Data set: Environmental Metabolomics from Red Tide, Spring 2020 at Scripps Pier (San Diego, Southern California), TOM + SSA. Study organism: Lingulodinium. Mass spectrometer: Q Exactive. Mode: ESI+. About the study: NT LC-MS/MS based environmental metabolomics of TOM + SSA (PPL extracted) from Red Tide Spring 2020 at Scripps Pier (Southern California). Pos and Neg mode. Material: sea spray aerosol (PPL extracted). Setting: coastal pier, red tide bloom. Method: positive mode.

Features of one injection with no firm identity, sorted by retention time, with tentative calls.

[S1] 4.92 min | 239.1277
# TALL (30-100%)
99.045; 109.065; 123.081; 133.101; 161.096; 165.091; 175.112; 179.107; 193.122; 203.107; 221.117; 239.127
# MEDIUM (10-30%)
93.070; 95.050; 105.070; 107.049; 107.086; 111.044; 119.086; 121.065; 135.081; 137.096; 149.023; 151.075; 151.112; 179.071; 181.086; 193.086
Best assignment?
Precursor loses H2O to 221.117, 2 H2O to 203.107, C2H4O2 to 179.107, CH2O2 + H2O to 175.112. Fragments with one fitting formula: 151.112 C10H15O+, 121.065 C8H9O+, 119.086 C9H11+, 111.044 C6H7O2+, 109.065 C7H9O+, 107.086 C8H11+, 107.049 C7H7O+, 105.070 C8H9+, 99.045 C5H7O2+, 95.050 C6H7O+, 93.070 C7H9+.

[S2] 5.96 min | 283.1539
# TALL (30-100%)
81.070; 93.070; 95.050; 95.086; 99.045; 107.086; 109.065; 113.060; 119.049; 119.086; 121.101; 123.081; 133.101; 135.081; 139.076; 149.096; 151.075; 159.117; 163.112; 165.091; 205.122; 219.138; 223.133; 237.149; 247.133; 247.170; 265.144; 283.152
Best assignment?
Precursor loses H2O to 265.144, 2 H2O to 247.133, CH2O2 to 237.149, CH2O2 + H2O to 219.138. Fragments with one fitting formula: 159.117 C12H15+, 119.086 C9H11+, 113.060 C6H9O2+, 109.065 C7H9O+, 107.086 C8H11+, 99.045 C5H7O2+, 95.086 C7H11+, 95.050 C6H7O+, 93.070 C7H9+, 81.070 C6H9+.

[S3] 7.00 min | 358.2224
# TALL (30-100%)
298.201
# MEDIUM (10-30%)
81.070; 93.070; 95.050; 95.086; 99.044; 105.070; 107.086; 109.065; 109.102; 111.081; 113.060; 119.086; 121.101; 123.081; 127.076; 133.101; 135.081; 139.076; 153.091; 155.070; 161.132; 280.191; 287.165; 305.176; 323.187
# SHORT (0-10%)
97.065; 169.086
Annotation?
Composition C18H32NO6+; not identified further. (p = 0.97).
Peaks:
- 81.070: C6H9+
- 93.070: C7H9+
- 95.050: C6H7O+
- 95.086: C7H11+
- 97.065: C6H9O+
- 99.044: C5H7O2+
- 105.070: C8H9+
- 107.086: C8H11+
- 109.065: C7H9O+
- 109.102: C8H13+
- 111.081: C7H11O+
- 113.060: C6H9O2+
- 119.086: C9H11+
- 127.076: C7H11O2+
- 139.076: C8H11O2+
- 153.091: C9H13O2+
- 155.070: C8H11O3+
- 161.132: C12H17+
- 169.086: C9H13O3+
- 280.191: C16H26NO3+ (loss of C2H6O3)
- 287.165: C18H23O3+ (loss of H9NO3)
- 305.176: C18H25O4+ (loss of 2 H2O + NH3)
- 323.187: C18H27O5+ (loss of H2O + NH3)

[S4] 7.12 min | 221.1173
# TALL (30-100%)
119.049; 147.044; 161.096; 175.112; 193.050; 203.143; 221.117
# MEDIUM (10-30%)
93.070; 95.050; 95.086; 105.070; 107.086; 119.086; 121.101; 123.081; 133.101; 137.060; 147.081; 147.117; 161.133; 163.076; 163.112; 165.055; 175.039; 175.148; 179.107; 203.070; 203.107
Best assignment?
Composition C13H17O3+; not identified further. (p = 0.99).
Peaks:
- 93.070: C7H9+
- 95.050: C6H7O+
- 95.086: C7H11+
- 105.070: C8H9+
- 107.086: C8H11+
- 119.049: C8H7O+
- 119.086: C9H11+
- 137.060: C8H9O2+ (loss of C5H8O)
- 147.044: C9H7O2+ (loss of C4H10O)
- 147.081: C10H11O+ (loss of C3H6O2)
- 147.117: C11H15+ (loss of C2H2O3)
- 161.096: C11H13O+ (loss of C2H4O2)
- 163.076: C10H11O2+ (loss of C3H6O)
- 163.112: C11H15O+ (loss of C2H2O2)
- 165.055: C9H9O3+ (loss of C4H8)
- 175.112: C12H15O+ (loss of CH2O2)
- 179.107: C11H15O2+ (loss of C2H2O)
- 203.107: C13H15O2+ (loss of H2O)
- 221.117: C13H17O3+ (precursor)

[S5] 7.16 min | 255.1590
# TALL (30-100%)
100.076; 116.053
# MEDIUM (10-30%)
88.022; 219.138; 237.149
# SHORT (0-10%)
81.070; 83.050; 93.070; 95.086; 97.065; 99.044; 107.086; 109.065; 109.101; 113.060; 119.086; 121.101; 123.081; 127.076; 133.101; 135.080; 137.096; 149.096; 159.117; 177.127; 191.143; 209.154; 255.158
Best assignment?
Composition C14H23O4+; not identified further. Much of the strong signal is not assigned to this ion.

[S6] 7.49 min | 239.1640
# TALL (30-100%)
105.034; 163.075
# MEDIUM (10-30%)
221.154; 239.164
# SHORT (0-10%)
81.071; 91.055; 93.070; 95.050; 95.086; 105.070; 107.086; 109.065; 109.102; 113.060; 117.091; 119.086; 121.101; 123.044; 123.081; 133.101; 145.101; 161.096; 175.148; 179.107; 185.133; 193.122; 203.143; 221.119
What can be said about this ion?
Ion C14H23O3+, likely [M+H]+ of C14H22O3; structure open. (p = 0.84).
Peaks:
- 95.050: C6H7O+
- 95.086: C7H11+
- 105.034: C7H5O+
- 109.065: C7H9O+
- 113.060: C6H9O2+
- 119.086: C9H11+
- 179.107: C11H15O2+ (loss of C3H8O)
- 221.154: C14H21O2+ (loss of H2O)
- 239.164: C14H23O3+ (precursor)

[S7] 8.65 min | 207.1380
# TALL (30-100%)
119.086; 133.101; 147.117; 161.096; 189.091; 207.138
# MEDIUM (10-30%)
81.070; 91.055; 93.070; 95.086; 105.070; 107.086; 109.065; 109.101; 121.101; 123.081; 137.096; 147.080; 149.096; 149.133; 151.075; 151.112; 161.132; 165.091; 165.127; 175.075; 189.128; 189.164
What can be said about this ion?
Composition C13H19O2+; not identified further. (p = 0.99).
Peaks:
- 81.070: C6H9+
- 91.055: C7H7+
- 93.070: C7H9+
- 95.086: C7H11+
- 105.070: C8H9+
- 107.086: C8H11+
- 109.065: C7H9O+ (loss of C6H10O)
- 109.101: C8H13+ (loss of C5H6O2)
- 119.086: C9H11+ (loss of C4H8O2)
- 147.080: C10H11O+ (loss of C3H8O)
- 147.117: C11H15+ (loss of C2H4O2)
- 149.133: C11H17+ (loss of C2H2O2)
- 151.075: C9H11O2+ (loss of C4H8)
- 151.112: C10H15O+ (loss of C3H4O)
- 161.096: C11H13O+ (loss of C2H6O)
- 161.132: C12H17+ (loss of CH2O2)
- 165.091: C10H13O2+ (loss of C3H6)
- 165.127: C11H17O+ (loss of C2H2O)
- 189.128: C13H17O+ (loss of H2O)
- 207.138: C13H19O2+ (precursor)

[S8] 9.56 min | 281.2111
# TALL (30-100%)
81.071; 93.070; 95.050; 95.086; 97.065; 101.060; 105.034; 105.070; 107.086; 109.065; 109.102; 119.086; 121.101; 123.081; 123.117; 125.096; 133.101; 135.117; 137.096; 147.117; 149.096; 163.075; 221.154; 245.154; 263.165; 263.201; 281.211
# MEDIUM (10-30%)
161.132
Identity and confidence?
Composition C17H29O3+; not identified further. (p = 1.00).
Peaks:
- 81.071: C6H9+
- 93.070: C7H9+
- 95.050: C6H7O+
- 95.086: C7H11+
- 97.065: C6H9O+
- 101.060: C5H9O2+
- 105.034: C7H5O+
- 105.070: C8H9+
- 107.086: C8H11+
- 109.065: C7H9O+
- 109.102: C8H13+
- 119.086: C9H11+
- 123.117: C9H15+
- 125.096: C8H13O+
- 135.117: C10H15+
- 147.117: C11H15+
- 161.132: C12H17+
- 221.154: C14H21O2+ (loss of C3H8O)
- 263.201: C17H27O2+ (loss of H2O)
- 281.211: C17H29O3+ (precursor)

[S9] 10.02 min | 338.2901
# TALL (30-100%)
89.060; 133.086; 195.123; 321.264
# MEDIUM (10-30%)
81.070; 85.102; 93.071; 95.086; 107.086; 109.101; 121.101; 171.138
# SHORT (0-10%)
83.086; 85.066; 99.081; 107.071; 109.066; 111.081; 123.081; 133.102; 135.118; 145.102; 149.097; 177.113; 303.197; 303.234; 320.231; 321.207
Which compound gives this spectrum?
Ion C17H40NO5+, likely [M+NH4]+ of C17H36O5; structure open. Likely class: Organooxygen compounds. A better scan would help confirm this. (p = 0.88).
Peaks:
- 81.070: C6H9+
- 83.086: C6H11+
- 85.066: C5H9O+
- 85.102: C6H13+
- 93.071: C7H9+
- 95.086: C7H11+
- 99.081: C6H11O+
- 107.071: C4H11O3+
- 107.086: C8H11+
- 109.066: C7H9O+
- 109.101: C8H13+
- 111.081: C7H11O+
- 135.118: C10H15+
- 145.102: C11H13+
- 171.138: C10H19O2+
- 195.123: C8H19O5+
- 321.264: C17H37O5+ (loss of NH3)
Structure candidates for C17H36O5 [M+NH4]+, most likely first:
- 0.33 2-[2-[2-(2-nonoxyethoxy)ethoxy]ethoxy]ethanol, CCCCCCCCCOCCOCCOCCOCCO
- 0.67 something else

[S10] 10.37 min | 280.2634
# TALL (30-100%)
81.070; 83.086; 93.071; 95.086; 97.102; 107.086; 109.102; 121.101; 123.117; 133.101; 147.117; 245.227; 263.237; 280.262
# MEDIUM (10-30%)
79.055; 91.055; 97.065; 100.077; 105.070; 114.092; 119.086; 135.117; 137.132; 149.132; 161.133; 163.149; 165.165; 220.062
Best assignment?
Probably FA 18:2 amide, C18H33NO, as [M+H]+. (p = 0.79).
Peaks:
- 79.055: C6H7+
- 81.070: C6H9+
- 83.086: C6H11+
- 91.055: C7H7+
- 93.071: C7H9+
- 95.086: C7H11+
- 97.065: C6H9O+
- 97.102: C7H13+
- 100.077: C5H10NO+
- 105.070: C8H9+
- 107.086: C8H11+
- 109.102: C8H13+
- 114.092: C6H12NO+
- 119.086: C9H11+
- 123.117: C9H15+
- 135.117: C10H15+
- 137.132: C10H17+
- 147.117: C11H15+
- 149.132: C11H17+
- 163.149: C12H19+
- 165.165: C12H21+
- 245.227: C18H29+ (loss of H2O + NH3)
- 263.237: C18H31O+ (loss of NH3)
- 280.262: C18H34NO+ (precursor)

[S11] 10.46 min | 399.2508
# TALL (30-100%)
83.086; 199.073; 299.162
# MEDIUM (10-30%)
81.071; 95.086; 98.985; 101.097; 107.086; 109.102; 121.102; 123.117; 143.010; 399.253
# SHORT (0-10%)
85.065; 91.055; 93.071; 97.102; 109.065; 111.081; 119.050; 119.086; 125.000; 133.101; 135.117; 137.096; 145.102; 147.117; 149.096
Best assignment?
Likely Tri(butoxyethyl)phosphate, CCCCOCCOP(=O)(OCCOCCCC)OCCOCCCC (C18H39O7P, [M+H]+). Likely class: Organic phosphoric acids and derivatives. (p = 0.82).
Peaks:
- 81.071: C6H9+
- 83.086: C6H11+
- 85.065: C5H9O+
- 91.055: C7H7+
- 93.071: C7H9+
- 95.086: C7H11+
- 97.102: C7H13+
- 98.985: H4O4P+
- 101.097: C6H13O+ (piece *CCOCCCC)
- 107.086: C8H11+
- 109.065: C7H9O+
- 109.102: C8H13+
- 111.081: C7H11O+
- 119.050: C8H7O+
- 119.086: C9H11+
- 123.117: C9H15+
- 125.000: C2H6O4P+
- 135.117: C10H15+
- 143.010: C2H8O5P+
- 145.102: C11H13+
- 147.117: C11H15+
- 199.073: C6H16O5P+
- 299.162: C12H28O6P+ (piece *OP(=O)(OCCOCCCC)OCCOCCCC)
- 399.253: C18H40O7P+ (precursor)
Structure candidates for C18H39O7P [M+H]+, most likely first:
- 0.82 Tri(butoxyethyl)phosphate, CCCCOCCOP(=O)(OCCOCCCC)OCCOCCCC
- 0.18 something else

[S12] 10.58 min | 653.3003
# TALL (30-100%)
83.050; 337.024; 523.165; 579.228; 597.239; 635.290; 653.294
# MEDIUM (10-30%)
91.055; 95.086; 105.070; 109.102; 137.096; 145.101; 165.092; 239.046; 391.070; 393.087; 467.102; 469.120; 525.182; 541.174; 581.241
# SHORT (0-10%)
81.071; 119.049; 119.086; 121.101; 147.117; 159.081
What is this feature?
Precursor loses C4H8 to 597.239. Fragments with one fitting formula: 165.092 C10H13O2+, 159.081 C11H11O+, 147.117 C11H15+, 145.101 C11H13+, 119.086 C9H11+, 109.102 C8H13+, 105.070 C8H9+, 95.086 C7H11+, 91.055 C7H7+, 83.050 C5H7O+, 81.071 C6H9+.

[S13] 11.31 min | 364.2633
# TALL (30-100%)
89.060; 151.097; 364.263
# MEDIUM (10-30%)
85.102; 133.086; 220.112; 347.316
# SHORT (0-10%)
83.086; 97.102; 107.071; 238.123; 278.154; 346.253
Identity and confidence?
Fragments with one fitting formula: 89.060 C4H9O2+, 85.102 C6H13+. Often a marker: 89.060 (polyethylene glycol unit); isomers are possible.

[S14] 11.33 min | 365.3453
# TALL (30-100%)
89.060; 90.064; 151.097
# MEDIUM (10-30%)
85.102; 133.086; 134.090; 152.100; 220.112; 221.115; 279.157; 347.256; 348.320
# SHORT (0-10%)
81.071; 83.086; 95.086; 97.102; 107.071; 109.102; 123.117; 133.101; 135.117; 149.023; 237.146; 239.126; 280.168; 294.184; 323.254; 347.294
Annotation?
Tentatively 2-[2-(2-tetradecoxyethoxy)ethoxy]ethanol, CCCCCCCCCCCCCCOCCOCCOCCO or a related isomer (C20H42O4, [M+NH4]+). Likely class: Organooxygen compounds. What was isolated is the M+1 isotope of that ion. (p = 0.55)

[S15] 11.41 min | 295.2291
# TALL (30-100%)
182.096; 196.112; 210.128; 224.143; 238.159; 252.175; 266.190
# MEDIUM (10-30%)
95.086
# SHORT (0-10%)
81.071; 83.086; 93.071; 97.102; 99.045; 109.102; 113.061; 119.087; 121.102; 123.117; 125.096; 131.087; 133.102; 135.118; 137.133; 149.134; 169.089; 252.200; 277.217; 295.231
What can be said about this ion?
Fragments with one fitting formula: 123.117 C9H15+, 109.102 C8H13+, 95.086 C7H11+.

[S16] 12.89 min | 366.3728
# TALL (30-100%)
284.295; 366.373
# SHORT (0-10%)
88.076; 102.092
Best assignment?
Tentatively N-cyclohexyloctadecanamide, CCCCCCCCCCCCCCCCCC(=O)NC1CCCCC1 or a related isomer (C24H47NO, [M+H]+). (p = 0.70).
Peaks:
- 88.076: C4H10NO+
- 284.295: C18H38NO+ (loss of C6H10)
- 366.373: C24H48NO+ (precursor)
Structure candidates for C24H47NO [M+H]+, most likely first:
- 0.70 N-cyclohexyloctadecanamide, CCCCCCCCCCCCCCCCCC(=O)NC1CCCCC1
- 0.30 something else

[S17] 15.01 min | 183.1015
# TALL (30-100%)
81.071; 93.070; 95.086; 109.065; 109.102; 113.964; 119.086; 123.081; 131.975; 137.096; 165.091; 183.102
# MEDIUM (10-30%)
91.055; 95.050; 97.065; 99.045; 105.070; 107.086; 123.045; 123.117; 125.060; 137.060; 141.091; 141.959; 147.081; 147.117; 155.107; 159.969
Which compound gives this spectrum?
Ion C10H15O3+, likely [M+H]+ of C10H14O3; structure open. (p = 0.78).
Peaks:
- 81.071: C6H9+
- 91.055: C7H7+ (loss of C3H8O3)
- 93.070: C7H9+ (loss of C3H6O3)
- 95.050: C6H7O+ (loss of C4H8O2)
- 95.086: C7H11+ (loss of C3H4O3)
- 97.065: C6H9O+ (loss of C4H6O2)
- 99.045: C5H7O2+ (loss of C5H8O)
- 105.070: C8H9+ (loss of C2H6O3)
- 107.086: C8H11+ (loss of C2H4O3)
- 109.065: C7H9O+ (loss of C3H6O2)
- 109.102: C8H13+ (loss of C2H2O3)
- 119.086: C9H11+ (loss of CH2O2 + H2O)
- 123.045: C7H7O2+ (loss of C3H8O)
- 125.060: C7H9O2+ (loss of C3H6O)
- 137.060: C8H9O2+ (loss of C2H6O)
- 141.091: C8H13O2+ (loss of C2H2O)
- 147.081: C10H11O+ (loss of 2 H2O)
- 155.107: C9H15O2+ (loss of CO)
- 165.091: C10H13O2+ (loss of H2O)
- 183.102: C10H15O3+ (precursor)
